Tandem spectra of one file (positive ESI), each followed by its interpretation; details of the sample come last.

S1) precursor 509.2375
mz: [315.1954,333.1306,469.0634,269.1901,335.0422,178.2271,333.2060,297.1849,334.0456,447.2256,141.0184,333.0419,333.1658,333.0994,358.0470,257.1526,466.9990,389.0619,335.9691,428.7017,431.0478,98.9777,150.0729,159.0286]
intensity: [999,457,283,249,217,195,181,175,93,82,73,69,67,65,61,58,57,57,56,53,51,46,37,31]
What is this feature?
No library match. No formula scored well. Mass differences fit C6H8O6 to 333.2060. Low-mass fragments fit 141.0184 C6H5O4+. Collision energy 20.

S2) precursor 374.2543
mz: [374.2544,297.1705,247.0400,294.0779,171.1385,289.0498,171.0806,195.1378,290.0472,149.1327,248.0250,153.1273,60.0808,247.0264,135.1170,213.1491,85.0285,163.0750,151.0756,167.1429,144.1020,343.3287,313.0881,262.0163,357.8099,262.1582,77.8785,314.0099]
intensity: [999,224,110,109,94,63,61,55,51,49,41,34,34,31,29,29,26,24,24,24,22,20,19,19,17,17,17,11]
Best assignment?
Tentative composition C19H36NO6+. The call may need more than this one scan. (p = 0.63). Collision energy 25.
Peak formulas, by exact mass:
  60.0808 C3H10N+
  85.0285 C4H5O2+
  135.1170 C10H15+
  144.1020 C7H14NO2+
  149.1327 C11H17+
  151.0756 C9H11O2+
  153.1273 C10H17O+
  163.0750 C10H11O2+
  167.1429 C11H19O+
  171.0806 C12H11O+
  171.1385 C10H19O2+
  195.1378 C12H19O2+ (loss of C7H17NO4)
  213.1491 C12H21O3+ (loss of C7H15NO3)
  297.1705 C16H25O5+ (loss of C3H11NO)
  374.2544 precursor

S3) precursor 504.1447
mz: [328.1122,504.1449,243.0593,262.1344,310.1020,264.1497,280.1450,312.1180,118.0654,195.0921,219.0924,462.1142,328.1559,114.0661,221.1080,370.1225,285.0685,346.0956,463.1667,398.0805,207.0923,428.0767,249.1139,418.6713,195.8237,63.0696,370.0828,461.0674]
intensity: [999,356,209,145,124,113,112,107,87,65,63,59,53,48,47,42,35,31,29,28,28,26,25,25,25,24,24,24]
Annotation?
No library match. No formula scored well. Mass differences fit C6H8O6 to 328.1122. Low-mass fragments fit 118.0654 C8H8N+. Collision energy 25.

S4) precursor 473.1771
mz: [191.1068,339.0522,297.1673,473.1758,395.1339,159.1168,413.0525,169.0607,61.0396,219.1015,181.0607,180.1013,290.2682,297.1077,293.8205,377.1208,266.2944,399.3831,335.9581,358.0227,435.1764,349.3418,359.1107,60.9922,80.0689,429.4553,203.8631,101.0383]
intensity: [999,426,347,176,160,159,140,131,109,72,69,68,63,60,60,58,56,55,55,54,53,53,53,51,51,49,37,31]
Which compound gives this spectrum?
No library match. No formula scored well. Low-mass fragments fit 169.0607 C7H9N2O3+, 159.1168 C12H15+. Collision energy 25.

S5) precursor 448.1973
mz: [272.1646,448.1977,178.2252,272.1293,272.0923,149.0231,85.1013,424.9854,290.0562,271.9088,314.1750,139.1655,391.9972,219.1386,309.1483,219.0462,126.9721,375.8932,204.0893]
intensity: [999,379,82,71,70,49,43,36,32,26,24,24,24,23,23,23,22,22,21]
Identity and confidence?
Ion C23H30NO8+, likely [M+H]+ of C23H29NO8; structure open. (p = 0.71). Collision energy 20.
Candidates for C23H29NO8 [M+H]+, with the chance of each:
  0.26 CNCCC(Oc1ccc(OC2OC(C(=O)O)C(O)C(O)C2O)cc1C)c1ccccc1
  0.04 CN1CCC23CCCCC2C1C(=O)c1ccc(OC2OC(C(=O)O)C(O)C(O)C2O)cc13
  0.70 none of these
Peak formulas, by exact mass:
  85.1013 C6H13+
  149.0231 C8H5O3+
  272.0923 C15H14NO4+ (loss of C8H16O4)
  272.1293 C16H18NO3+ (loss of C7H12O5)
  272.1646 C17H22NO2+ (loss of C6H8O6)
  448.1977 precursor

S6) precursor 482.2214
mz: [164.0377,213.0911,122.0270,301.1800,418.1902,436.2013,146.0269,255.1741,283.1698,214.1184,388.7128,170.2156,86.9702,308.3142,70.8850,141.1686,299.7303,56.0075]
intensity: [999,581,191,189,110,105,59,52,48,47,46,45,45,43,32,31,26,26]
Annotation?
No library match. Ranked ion formulas (unconfirmed): C24H36NO7S+ (64% of fragment height). Collision energy 15.

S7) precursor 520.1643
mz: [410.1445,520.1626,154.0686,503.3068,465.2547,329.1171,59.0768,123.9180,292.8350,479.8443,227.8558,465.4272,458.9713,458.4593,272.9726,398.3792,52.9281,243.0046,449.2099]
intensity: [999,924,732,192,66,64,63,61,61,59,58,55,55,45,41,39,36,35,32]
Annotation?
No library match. Ranked ion formulas (unconfirmed): C25H30NO9S+ (44% of fragment height). Collision energy 10.

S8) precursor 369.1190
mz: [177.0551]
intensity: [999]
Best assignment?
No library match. Ranked ion formulas (unconfirmed): C17H21O9+ (83% of fragment height). Collision energy 25.

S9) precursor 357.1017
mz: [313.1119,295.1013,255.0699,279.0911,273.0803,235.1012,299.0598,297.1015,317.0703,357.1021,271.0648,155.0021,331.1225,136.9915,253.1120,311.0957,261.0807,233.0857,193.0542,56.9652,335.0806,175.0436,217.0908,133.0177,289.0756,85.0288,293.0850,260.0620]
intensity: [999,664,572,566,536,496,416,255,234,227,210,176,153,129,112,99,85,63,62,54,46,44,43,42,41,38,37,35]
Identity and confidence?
Likely calcium adduct ion: CaC18H21O5+. (p = 0.74). Collision energy 25.

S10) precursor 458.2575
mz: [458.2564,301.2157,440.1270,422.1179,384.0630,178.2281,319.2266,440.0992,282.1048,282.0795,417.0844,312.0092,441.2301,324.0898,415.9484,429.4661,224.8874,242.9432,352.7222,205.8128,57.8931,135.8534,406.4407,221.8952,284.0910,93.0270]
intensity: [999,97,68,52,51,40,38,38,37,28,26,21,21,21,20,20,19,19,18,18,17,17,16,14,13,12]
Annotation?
Tentative composition C23H40NO6S+. Collision energy 10.

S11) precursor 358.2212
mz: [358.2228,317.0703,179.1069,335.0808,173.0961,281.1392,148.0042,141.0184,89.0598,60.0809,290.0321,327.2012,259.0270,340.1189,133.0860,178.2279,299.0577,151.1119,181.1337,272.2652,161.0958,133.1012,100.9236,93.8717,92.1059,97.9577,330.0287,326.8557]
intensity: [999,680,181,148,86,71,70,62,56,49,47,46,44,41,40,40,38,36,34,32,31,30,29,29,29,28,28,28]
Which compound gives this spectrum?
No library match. No formula scored well. Low-mass fragments fit 151.1119 C10H15O+, 141.0184 C6H5O4+, 133.0860 C6H13O3+, 89.0598 C4H9O2+, 60.0809 C3H10N+. Collision energy 20.

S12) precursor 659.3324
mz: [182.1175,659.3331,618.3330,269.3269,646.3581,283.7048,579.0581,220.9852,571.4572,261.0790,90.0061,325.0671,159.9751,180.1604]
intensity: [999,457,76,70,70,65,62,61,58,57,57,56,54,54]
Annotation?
Tentatively COC(=O)C1C(OC(=O)C2C(c3ccccc3)C(C(=O)OC3CC4CCC(C3C(=O)OC)N4C)C2c2ccccc2)CC2CCC1N2C (C38H46N2O8, [M+H]+). (p = 0.58). Collision energy 20.
Peak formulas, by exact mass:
  182.1175 C10H16NO2+
  325.0671 C13H13N2O8+
  659.3331 precursor

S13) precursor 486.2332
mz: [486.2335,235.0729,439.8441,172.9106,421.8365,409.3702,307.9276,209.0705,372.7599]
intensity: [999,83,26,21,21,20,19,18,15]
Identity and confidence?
The ion is C23H36NO10+. This scan alone may not settle the call. Collision energy 15.

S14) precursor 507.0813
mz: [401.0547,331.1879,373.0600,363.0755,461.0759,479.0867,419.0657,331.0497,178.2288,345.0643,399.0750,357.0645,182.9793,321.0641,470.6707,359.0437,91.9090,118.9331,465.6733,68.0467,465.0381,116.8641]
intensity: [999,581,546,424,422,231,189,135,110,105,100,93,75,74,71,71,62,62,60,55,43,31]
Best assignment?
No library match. No formula scored well. Mass differences fit CO to 479.0867, CH2O2 to 461.0759, C6H8O6 to 331.0497. Collision energy 20.

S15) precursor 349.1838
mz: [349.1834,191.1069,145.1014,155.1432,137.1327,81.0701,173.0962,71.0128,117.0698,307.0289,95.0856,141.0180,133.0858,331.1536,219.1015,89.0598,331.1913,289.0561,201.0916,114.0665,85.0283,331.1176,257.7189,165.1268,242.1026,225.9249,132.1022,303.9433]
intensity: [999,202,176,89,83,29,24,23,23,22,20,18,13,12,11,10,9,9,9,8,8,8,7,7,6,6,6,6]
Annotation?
Tentatively heptaethylene glycol, OCCOCCOCCOCCOCCOCCOCCO (C14H30O8, [M+Na]+). Another ion of the same compound would help confirm this. (p = 0.58). Collision energy 20.
Peak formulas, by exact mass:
  71.0128 C3H3O2+
  81.0701 C6H9+
  89.0598 C4H9O2+
  95.0856 C7H11+
  117.0698 C9H9+
  133.0858 C6H13O3+
  137.1327 C10H17+
  141.0180 C6H5O4+
  145.1014 C11H13+
  155.1432 C10H19O+ (loss of C4H11NaO7)
  173.0962 C12H13O+ (loss of C2H17NaO7)
  191.1069 C12H15O2+ (loss of C2H15NaO6)
  349.1834 precursor

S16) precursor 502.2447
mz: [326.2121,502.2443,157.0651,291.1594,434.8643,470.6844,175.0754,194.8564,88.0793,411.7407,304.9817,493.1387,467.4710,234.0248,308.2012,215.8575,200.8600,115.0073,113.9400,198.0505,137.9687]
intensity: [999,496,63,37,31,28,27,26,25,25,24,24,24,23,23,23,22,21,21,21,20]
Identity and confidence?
Tentative composition C27H36NO8+. (p = 0.55). Collision energy 20.
Peak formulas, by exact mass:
  157.0651 C11H9O+
  326.2121 C21H28NO2+ (loss of C6H8O6)
  502.2443 precursor

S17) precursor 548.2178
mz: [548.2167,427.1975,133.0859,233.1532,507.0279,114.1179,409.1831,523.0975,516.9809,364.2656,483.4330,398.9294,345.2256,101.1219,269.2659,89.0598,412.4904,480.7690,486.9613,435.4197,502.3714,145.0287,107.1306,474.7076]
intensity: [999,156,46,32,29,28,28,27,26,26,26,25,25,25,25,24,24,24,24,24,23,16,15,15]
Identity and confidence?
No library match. No formula scored well. Low-mass fragments fit 133.0859 C6H13O3+, 89.0598 C4H9O2+. Commonly read as 133.0859 (polyethylene glycol unit), 89.0598 (polyethylene glycol unit), though other structures fit. Collision energy 10.

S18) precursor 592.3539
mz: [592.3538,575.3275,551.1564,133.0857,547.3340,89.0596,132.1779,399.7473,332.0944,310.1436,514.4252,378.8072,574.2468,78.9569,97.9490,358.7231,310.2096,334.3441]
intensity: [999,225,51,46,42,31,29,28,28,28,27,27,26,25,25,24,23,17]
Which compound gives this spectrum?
Ion C25H54NO14+, likely [M+NH4]+ of C25H50O14; structure open. Class: Carboxylic acids and derivatives. This scan alone may not settle the call. (p = 0.91). Collision energy 10.
Candidates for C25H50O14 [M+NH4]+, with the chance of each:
  0.17 O=COCCOCCOCCOCCOCCOCCOCCOCCOCCOCCOCCOCCO (in silico)
  0.04 COC(=O)COCCOCCOCCOCCOCCOCCOCCOCCOCCOCCOCCO
  0.04 O=C(O)CCOCCOCCOCCOCCOCCOCCOCCOCCOCCOCCOCCO
  0.75 none of these
Peak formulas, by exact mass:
  89.0596 C4H9O2+
  133.0857 C6H13O3+
  310.1436 C19H20NO3+
  547.3340 C24H51O13+ (loss of CH3NO)
  575.3275 C25H51O14+ (loss of NH3)
  592.3538 precursor

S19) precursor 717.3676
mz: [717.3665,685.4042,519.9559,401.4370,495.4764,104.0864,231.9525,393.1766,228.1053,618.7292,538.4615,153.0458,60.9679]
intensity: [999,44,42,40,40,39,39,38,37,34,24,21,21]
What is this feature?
Tentative composition C30H62KO16+. Another ion of the same compound would help confirm this. Collision energy 10.

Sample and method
Study organism: Homo sapiens
Data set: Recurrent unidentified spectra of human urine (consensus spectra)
